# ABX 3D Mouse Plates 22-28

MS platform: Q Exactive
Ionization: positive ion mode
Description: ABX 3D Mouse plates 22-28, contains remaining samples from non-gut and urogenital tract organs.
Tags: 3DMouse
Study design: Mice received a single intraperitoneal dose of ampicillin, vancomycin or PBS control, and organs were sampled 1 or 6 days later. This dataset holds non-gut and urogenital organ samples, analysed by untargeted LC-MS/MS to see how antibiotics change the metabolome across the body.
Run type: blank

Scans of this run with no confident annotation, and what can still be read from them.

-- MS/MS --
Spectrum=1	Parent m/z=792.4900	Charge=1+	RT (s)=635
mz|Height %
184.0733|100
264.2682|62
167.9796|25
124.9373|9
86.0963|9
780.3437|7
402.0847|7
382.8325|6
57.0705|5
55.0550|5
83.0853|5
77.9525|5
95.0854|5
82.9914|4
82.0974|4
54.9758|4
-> Fragments with one fitting formula: 86.0963 C5H12N+, 83.0853 C6H11+, 57.0705 C4H9+, 55.0550 C4H7+.

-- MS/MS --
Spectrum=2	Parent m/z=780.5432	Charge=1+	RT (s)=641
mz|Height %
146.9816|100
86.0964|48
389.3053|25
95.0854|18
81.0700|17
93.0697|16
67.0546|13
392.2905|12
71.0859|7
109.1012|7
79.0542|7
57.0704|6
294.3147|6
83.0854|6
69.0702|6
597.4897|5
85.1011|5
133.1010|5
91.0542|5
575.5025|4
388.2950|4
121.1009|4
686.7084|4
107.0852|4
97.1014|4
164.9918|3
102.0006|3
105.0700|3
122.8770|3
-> Likely formula C42H80NO8P ([M+Na]+, ion C42H80NNaO8P+). Class: Glycerophospholipids. (p = 0.74).
Peaks: m/z 57.0704 C4H9+; m/z 67.0546 C5H7+; m/z 69.0702 C5H9+; m/z 71.0859 C5H11+; m/z 79.0542 C6H7+; m/z 81.0700 C6H9+; m/z 83.0854 C6H11+; m/z 85.1011 C6H13+; m/z 86.0964 C5H12N+; m/z 91.0542 C7H7+; m/z 93.0697 C7H9+; m/z 95.0854 C7H11+; m/z 109.1012 C8H13+; m/z 121.1009 C9H13+; m/z 133.1010 C10H13+; m/z 146.9816 C2H5NaO4P+; m/z 294.3147 C20H40N+; m/z 389.3053 C25H41O3+; m/z 597.4897 C39H65O4+

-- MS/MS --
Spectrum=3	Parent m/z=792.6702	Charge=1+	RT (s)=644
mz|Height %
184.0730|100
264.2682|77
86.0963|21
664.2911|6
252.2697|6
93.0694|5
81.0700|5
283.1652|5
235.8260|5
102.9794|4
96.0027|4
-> Fragments with one fitting formula: 93.0694 C7H9+, 86.0963 C5H12N+, 81.0700 C6H9+.

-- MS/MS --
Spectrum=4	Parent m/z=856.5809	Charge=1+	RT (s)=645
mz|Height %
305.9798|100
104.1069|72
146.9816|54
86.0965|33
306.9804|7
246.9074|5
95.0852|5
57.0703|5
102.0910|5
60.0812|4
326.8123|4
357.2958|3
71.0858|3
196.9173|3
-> Tentative composition C48H84NNaO8P+. Another ion of the same compound would help confirm this. (p = 0.72).
Peaks: m/z 57.0703 C4H9+; m/z 60.0812 C3H10N+; m/z 86.0965 C5H12N+; m/z 95.0852 C7H11+; m/z 102.0910 C5H12NO+; m/z 104.1069 C5H14NO+; m/z 146.9816 C2H5NaO4P+

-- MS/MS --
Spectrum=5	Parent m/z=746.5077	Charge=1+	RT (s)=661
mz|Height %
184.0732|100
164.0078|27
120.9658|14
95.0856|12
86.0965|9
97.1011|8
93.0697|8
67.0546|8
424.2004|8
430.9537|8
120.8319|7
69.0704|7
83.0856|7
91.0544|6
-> Tentative composition C41H74NNaO7P+. Another ion of the same compound would help confirm this. (p = 0.64).
Peaks: m/z 67.0546 C5H7+; m/z 69.0704 C5H9+; m/z 83.0856 C6H11+; m/z 86.0965 C5H12N+; m/z 91.0544 C7H7+; m/z 93.0697 C7H9+; m/z 95.0856 C7H11+; m/z 97.1011 C7H13+; m/z 164.0078 C2H8NNaO4P+

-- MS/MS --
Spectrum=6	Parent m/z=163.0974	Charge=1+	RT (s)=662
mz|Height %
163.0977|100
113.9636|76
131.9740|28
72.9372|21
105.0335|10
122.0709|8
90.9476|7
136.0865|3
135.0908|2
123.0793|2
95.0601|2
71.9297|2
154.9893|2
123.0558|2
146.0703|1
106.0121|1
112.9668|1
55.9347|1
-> Tentative composition C8H11N4+. This spectrum alone may not be enough to confirm it. Much of the strong signal is not assigned to this ion.

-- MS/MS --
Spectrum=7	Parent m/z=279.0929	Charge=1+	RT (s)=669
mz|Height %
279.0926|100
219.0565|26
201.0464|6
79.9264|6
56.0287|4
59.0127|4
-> Precursor loses C6H6 to 201.0464. Fragments with one fitting formula: 59.0127 C2H3O2+.

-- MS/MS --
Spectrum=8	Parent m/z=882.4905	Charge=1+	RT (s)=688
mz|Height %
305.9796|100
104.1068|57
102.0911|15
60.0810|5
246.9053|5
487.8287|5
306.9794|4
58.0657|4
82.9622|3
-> Fragments with one fitting formula: 104.1068 C5H14NO+, 60.0810 C3H10N+. Often a marker: 104.1068 (choline); isomers are possible.

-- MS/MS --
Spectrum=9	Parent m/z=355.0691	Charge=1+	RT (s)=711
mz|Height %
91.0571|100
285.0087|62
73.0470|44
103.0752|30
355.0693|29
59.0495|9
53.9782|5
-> Likely siloxane background ion. (p = 0.95)

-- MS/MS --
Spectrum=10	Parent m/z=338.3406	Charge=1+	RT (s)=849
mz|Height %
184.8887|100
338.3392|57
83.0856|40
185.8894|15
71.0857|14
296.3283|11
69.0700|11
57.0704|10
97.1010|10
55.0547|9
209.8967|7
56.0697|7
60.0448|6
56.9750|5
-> Ion formula C22H44NO+; adduct and structure open.

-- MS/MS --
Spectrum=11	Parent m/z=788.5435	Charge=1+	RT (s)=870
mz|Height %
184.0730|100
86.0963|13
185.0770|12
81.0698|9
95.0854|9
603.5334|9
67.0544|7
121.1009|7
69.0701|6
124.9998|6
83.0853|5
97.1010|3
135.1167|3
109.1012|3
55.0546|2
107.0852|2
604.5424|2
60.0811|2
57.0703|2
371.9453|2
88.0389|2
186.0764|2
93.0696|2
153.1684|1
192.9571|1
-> Probably PS 36:2, C42H78NO10P, as [M+H]+. (p = 0.84).
Peaks: m/z 67.0544 C5H7+; m/z 69.0701 C5H9+; m/z 81.0698 C6H9+; m/z 83.0853 C6H11+; m/z 86.0963 C5H12N+; m/z 95.0854 C7H11+; m/z 121.1009 C9H13+; m/z 124.9998 C2H6O4P+; m/z 184.0730 C5H15NO4P+; m/z 603.5334 C39H71O4+

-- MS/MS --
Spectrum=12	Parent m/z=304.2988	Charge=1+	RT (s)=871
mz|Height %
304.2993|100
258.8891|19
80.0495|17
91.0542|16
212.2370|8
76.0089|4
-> Ion formula C21H38N+; adduct and structure open. Class: Benzene and substituted derivatives. (p = 0.92).
Peaks: m/z 80.0495 C5H6N+; m/z 91.0542 C7H7+; m/z 212.2370 C14H30N+ (C7H8 lost); m/z 304.2993 C21H38N+ (precursor)

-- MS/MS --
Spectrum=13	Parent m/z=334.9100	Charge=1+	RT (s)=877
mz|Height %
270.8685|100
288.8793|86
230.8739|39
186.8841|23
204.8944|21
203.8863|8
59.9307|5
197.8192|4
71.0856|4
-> Likely inorganic or metal-containing ion. (p = 0.80)

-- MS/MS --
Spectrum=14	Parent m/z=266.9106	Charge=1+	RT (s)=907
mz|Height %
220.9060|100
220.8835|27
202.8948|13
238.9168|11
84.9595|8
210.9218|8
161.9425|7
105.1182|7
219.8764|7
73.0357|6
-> Precursor loses CO to 238.9168, CH2O2 to 220.9060, CH2O2 + H2O to 202.8948.

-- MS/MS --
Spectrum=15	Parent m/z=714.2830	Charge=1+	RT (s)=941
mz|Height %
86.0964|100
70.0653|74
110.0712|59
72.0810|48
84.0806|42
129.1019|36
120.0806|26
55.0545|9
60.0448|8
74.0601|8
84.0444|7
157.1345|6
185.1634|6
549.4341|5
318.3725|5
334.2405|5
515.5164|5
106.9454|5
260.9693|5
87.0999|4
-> Fragments with one fitting formula: 120.0806 C8H10N+, 86.0964 C5H12N+, 84.0806 C5H10N+, 84.0444 C4H6NO+, 74.0601 C3H8NO+, 72.0810 C4H10N+, 70.0653 C4H8N+, 60.0448 C2H6NO+, 55.0545 C4H7+. Often a marker: 120.0806 (phenylalanine immonium), 86.0964 (leucine or isoleucine immonium), 84.0806 (lysine or pipecolate immonium); isomers are possible.

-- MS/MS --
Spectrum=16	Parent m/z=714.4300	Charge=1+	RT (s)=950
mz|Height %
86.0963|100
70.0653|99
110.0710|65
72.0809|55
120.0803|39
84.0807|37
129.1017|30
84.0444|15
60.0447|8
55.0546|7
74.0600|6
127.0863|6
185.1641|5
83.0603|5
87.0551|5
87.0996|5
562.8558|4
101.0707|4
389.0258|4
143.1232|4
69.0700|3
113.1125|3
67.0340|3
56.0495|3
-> Fragments with one fitting formula: 120.0803 C8H10N+, 86.0963 C5H12N+, 84.0807 C5H10N+, 84.0444 C4H6NO+, 74.0600 C3H8NO+, 72.0809 C4H10N+, 70.0653 C4H8N+, 60.0447 C2H6NO+, 55.0546 C4H7+. Often a marker: 120.0803 (phenylalanine immonium), 86.0963 (leucine or isoleucine immonium), 84.0807 (lysine or pipecolate immonium); isomers are possible.

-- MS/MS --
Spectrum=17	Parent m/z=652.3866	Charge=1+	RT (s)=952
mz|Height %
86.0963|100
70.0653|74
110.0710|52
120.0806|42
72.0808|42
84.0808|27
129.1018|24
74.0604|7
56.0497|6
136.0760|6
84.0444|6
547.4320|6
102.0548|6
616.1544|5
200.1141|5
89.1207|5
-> Fragments with one fitting formula: 136.0760 C8H10NO+, 120.0806 C8H10N+, 102.0548 C4H8NO2+, 86.0963 C5H12N+, 84.0808 C5H10N+, 84.0444 C4H6NO+, 74.0604 C3H8NO+, 72.0808 C4H10N+, 70.0653 C4H8N+, 56.0497 C3H6N+. Often a marker: 120.0806 (phenylalanine immonium), 86.0963 (leucine or isoleucine immonium), 84.0808 (lysine or pipecolate immonium); isomers are possible.

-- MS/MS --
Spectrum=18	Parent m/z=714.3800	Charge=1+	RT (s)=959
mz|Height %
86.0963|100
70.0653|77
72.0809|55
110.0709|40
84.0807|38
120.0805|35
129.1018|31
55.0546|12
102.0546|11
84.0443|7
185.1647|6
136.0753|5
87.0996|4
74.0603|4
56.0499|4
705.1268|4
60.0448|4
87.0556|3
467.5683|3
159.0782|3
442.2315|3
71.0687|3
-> Fragments with one fitting formula: 120.0805 C8H10N+, 110.0709 C5H8N3+, 102.0546 C4H8NO2+, 86.0963 C5H12N+, 84.0807 C5H10N+, 84.0443 C4H6NO+, 72.0809 C4H10N+, 70.0653 C4H8N+, 55.0546 C4H7+. Often a marker: 120.0805 (phenylalanine immonium), 110.0709 (histidine immonium), 86.0963 (leucine or isoleucine immonium); isomers are possible.
